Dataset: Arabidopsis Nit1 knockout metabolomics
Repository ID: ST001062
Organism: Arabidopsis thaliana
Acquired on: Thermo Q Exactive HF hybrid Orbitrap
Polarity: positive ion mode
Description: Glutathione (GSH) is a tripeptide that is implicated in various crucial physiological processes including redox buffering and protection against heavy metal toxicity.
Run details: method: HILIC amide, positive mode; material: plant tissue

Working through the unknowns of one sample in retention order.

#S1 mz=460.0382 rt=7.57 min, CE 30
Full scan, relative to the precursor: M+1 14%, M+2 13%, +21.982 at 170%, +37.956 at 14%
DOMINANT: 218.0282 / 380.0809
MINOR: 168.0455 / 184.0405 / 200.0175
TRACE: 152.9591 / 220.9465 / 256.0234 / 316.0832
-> Likely Glucoraphanin, C[S+]([O-])CCCCC(=NOS(=O)(=O)O)SC1OC(CO)C(O)C(O)C1O (C12H23NO10S3, [M+Na]+).
Annotated peaks: 380.0809 = C12H23NNaO7S2+ (SO3 lost) | 184.0405 = C6H11NNaO2S+
Chance of each structure for C12H23NO10S3 [M+Na]+: 0.82 Glucoraphanin, C[S+]([O-])CCCCC(=NOS(=O)(=O)O)SC1OC(CO)C(O)C(O)C1O | 0.18 other

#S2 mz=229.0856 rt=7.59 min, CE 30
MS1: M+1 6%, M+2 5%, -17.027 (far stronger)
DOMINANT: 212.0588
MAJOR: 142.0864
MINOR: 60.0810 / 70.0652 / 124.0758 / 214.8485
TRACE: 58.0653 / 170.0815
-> Neutral losses: NH3 to 212.0588. By mass alone: 124.0758 C7H10NO+, 70.0652 C4H8N+, 60.0810 C3H10N+.

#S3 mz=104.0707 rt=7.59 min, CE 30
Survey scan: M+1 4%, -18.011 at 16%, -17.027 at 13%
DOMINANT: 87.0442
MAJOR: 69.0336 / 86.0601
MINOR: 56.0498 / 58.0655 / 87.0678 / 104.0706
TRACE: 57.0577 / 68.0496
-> Likely gamma-Aminobutyric acid, NCCCC(=O)O (C4H9NO2, [M+H]+).
Annotated peaks: 104.0706 = precursor | 87.0442 = C4H7O2+ (NH3 lost) | 86.0601 = C4H8NO+ (H2O lost) | 69.0336 = C4H5O+ (H2O + NH3 lost) | 58.0655 = C3H8N+ (CH2O2 lost) | 56.0498 = C3H6N+ (CH4O2 lost)
Chance of each structure for C4H9NO2 [M+H]+: 0.75 gamma-Aminobutyric acid, NCCCC(=O)O | 0.25 other

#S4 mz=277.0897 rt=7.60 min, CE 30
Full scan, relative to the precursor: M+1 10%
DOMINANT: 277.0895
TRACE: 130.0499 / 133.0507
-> Ion formula C9H18NaO8+; adduct and structure open. This ion alone may not settle the call.

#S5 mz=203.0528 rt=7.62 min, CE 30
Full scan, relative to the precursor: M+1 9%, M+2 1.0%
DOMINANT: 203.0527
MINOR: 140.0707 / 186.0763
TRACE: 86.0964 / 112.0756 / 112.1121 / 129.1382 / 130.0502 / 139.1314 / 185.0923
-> By mass alone: 130.0502 C5H8NO3+.

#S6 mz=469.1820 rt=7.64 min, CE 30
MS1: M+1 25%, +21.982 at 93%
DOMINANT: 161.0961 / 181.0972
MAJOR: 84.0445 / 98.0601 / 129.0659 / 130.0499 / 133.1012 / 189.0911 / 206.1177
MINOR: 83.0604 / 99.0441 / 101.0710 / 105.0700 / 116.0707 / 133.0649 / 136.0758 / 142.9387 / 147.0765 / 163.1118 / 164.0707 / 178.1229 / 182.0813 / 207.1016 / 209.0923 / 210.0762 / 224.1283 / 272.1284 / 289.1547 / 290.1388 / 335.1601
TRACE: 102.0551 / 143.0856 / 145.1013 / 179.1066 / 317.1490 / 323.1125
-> Ion C21H29N2O10+, likely [M+H]+ of C21H28N2O10; structure open.
Annotated peaks: 335.1601 = C17H23N2O5+ (C4H6O5 lost) | 317.1490 = C17H21N2O4+ (C4H8O6 lost) | 290.1388 = C16H20NO4+ (C5H9NO6 lost) | 289.1547 = C16H21N2O3+ (C5H8O7 lost) | 272.1284 = C16H18NO3+ (C5H11NO7 lost) | 224.1283 = C12H18NO3+ | 210.0762 = C10H12NO4+ | 209.0923 = C10H13N2O3+ | 207.1016 = C12H15O3+ | 206.1177 = C12H16NO2+ | 189.0911 = C12H13O2+ | 182.0813 = C9H12NO3+ | 181.0972 = C9H13N2O2+ | 179.1066 = C11H15O2+ | 178.1229 = C11H16NO+ | 164.0707 = C9H10NO2+ | 163.1118 = C11H15O+ | 161.0961 = C11H13O+ | 147.0765 = C5H11N2O3+ | 143.0856 = C11H11+ | 136.0758 = C8H10NO+ | 133.1012 = C10H13+ | 133.0649 = C9H9O+ | 130.0499 = C5H8NO3+ | 129.0659 = C5H9N2O2+ | 116.0707 = C5H10NO2+ | 105.0700 = C8H9+ | 101.0710 = C4H9N2O+ | 99.0441 = C5H7O2+ | 98.0601 = C5H8NO+ | 84.0445 = C4H6NO+ | 83.0604 = C4H7N2+

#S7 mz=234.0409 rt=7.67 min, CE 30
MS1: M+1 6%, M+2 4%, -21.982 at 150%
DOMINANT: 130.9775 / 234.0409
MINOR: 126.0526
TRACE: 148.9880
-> Ion formula probably C6H13NNaO5S+.
Annotated peaks: 234.0409 = precursor | 130.9775 = C2H4NaO3S+ (C4H9NO2 lost) | 126.0526 = C4H9NNaO2+ (C2H4O3S lost)
Chance of each structure for C6H13NO5S [M+Na]+: 0.15 C[N+](C)(CCS(=O)(=O)O)CC(=O)[O-] (in silico) | 0.85 other

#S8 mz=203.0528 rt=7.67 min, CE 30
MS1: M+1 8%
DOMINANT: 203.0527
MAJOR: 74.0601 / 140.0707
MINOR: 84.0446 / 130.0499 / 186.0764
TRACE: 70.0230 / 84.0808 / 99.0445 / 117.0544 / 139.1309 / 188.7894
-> Ion formula probably C6H12NaO6+.

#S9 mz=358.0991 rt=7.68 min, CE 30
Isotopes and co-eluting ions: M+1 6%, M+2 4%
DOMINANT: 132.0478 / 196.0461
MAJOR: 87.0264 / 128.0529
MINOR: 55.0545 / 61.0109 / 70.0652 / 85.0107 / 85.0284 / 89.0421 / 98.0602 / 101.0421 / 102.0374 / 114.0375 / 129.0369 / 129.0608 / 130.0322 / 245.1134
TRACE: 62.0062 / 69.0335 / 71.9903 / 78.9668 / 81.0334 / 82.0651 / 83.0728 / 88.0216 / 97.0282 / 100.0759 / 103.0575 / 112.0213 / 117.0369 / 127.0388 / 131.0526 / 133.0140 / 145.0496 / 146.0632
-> [M+H]+ of C12H23NO7S2; a weak lead is CS(=O)CCCCC(=NO)SC1OC(CO)C(O)C(O)C1O or something close to it. Class: Organooxygen compounds.
Annotated peaks: 196.0461 = C6H14NO2S2+ (C6H10O5 lost) | 132.0478 = C5H10NOS+ | 131.0526 = C6H11OS+ | 130.0322 = C5H8NOS+ | 129.0369 = C6H9OS+ | 128.0529 = C6H10NS+ | 117.0369 = C5H9OS+ | 114.0375 = C5H8NS+ | 102.0374 = C4H8NS+ | 101.0421 = C5H9S+ | 98.0602 = C5H8NO+ | 89.0421 = C4H9S+ | 87.0264 = C4H7S+ | 85.0284 = C4H5O2+ | 85.0107 = C4H5S+ | 71.9903 = C2H2NS+ | 70.0652 = C4H8N+ | 61.0109 = C2H5S+ | 55.0545 = C4H7+
Chance of each structure for C12H23NO7S2 [M+H]+: 0.40 CS(=O)CCCCC(=NO)SC1OC(CO)C(O)C(O)C1O | 0.60 other

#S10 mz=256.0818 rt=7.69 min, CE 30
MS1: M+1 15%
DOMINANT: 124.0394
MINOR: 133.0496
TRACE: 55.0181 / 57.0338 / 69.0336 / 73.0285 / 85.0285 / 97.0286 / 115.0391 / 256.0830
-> Likely ribosylnicotinic acid, O=C([O-])c1ccc[n+](C2OC(CO)C(O)C2O)c1 (C11H14NO6, [M]+). Class: Organooxygen compounds.
Annotated peaks: 256.0830 = precursor | 133.0496 = C5H9O4+ (C6H5NO2 lost) | 124.0394 = C6H6NO2+ (C5H8O4 lost)
Chance of each structure for C11H13NO6 [M]+: 0.83 ribosylnicotinic acid, O=C([O-])c1ccc[n+](C2OC(CO)C(O)C2O)c1 | 0.17 other

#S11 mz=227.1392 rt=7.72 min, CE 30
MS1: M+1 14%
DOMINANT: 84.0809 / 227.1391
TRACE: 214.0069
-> Ion C11H19N2O3+, likely [M+H]+ of C11H18N2O3; structure open. A better scan would help confirm this.
Annotated peaks: 227.1391 = precursor | 84.0809 = C5H10N+ (C6H9NO3 lost)
Chance of each structure for C11H18N2O3 [M+H]+: 0.07 1-(2-pyrrolidin-1-ylacetyl)pyrrolidine-2-carboxylic acid, O=C(O)C1CCCN1C(=O)CN1CCCC1 | 0.04 1-(piperidine-2-carbonyl)pyrrolidine-2-carboxylic acid, O=C(O)C1CCCN1C(=O)C1CCCCN1 | 0.03 CN1CCCC1C(=O)N1CCCC1C(=O)O (in silico) | 0.86 other

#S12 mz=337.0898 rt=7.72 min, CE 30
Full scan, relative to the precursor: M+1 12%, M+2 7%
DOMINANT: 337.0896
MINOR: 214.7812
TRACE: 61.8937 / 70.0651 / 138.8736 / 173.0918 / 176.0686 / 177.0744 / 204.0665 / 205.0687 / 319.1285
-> By mass alone: 173.0918 C7H13N2O3+, 70.0651 C4H8N+.

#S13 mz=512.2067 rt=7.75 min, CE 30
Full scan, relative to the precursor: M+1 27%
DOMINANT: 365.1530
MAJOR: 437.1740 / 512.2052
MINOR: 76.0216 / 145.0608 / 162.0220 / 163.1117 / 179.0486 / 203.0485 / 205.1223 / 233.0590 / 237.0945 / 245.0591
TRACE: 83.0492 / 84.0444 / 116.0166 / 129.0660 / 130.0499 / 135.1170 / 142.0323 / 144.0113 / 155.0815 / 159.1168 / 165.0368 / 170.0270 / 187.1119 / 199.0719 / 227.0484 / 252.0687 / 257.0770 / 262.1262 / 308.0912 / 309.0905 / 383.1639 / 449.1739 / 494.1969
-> Ion C23H34N3O8S+, likely [M+H]+ of C23H33N3O8S; structure open.
Annotated peaks: 512.2052 = precursor | 437.1740 = C21H29N2O6S+ (C2H5NO2 lost) | 383.1639 = C18H27N2O5S+ (C5H7NO3 lost) | 365.1530 = C18H25N2O4S+ (C5H9NO4 lost) | 237.0945 = C13H17O2S+ | 205.1223 = C13H17O2+ | 163.1117 = C11H15O+ | 162.0220 = C5H8NO3S+ | 145.0608 = C5H9N2O3+ | 83.0492 = C5H7O+ | 76.0216 = C2H6NS+
Chance of each structure for C23H33N3O8S [M+H]+: 0.15 CCCC(SCC(NC(=O)CCC(N)C(=O)O)C(=O)NCC(=O)O)C1(C)OC(=O)C2=C1CCC=C2 | 0.05 CC(C)(C)c1ccc(C(CC(=O)O)SCC(NC(=O)CCC(N)C(=O)O)C(=O)NCC(=O)O)cc1 (in silico) | 0.80 other

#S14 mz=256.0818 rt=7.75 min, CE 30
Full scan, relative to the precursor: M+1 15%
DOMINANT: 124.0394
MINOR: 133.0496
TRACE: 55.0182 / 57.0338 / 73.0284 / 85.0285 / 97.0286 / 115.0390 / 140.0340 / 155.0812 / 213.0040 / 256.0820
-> Likely ribosylnicotinic acid, O=C([O-])c1ccc[n+](C2OC(CO)C(O)C2O)c1 (C11H14NO6, [M]+).
Annotated peaks: 256.0820 = precursor | 133.0496 = C5H9O4+ (C6H5NO2 lost) | 124.0394 = C6H6NO2+ (C5H8O4 lost)
Chance of each structure for C11H13NO6 [M]+: 0.83 ribosylnicotinic acid, O=C([O-])c1ccc[n+](C2OC(CO)C(O)C2O)c1 | 0.17 other

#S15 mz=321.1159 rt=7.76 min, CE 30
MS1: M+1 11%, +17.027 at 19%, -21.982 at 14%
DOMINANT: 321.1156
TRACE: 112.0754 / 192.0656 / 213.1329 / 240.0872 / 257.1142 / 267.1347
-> Ion formula C11H22NaO9+; adduct and structure open. This ion alone may not settle the call.

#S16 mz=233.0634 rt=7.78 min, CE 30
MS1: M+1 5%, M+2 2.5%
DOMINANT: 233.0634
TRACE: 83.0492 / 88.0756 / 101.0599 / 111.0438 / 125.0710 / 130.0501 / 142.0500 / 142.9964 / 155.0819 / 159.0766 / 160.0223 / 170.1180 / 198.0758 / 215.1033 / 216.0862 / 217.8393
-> Ion formula C7H14NaO7+; adduct and structure open. This ion alone may not settle the call.
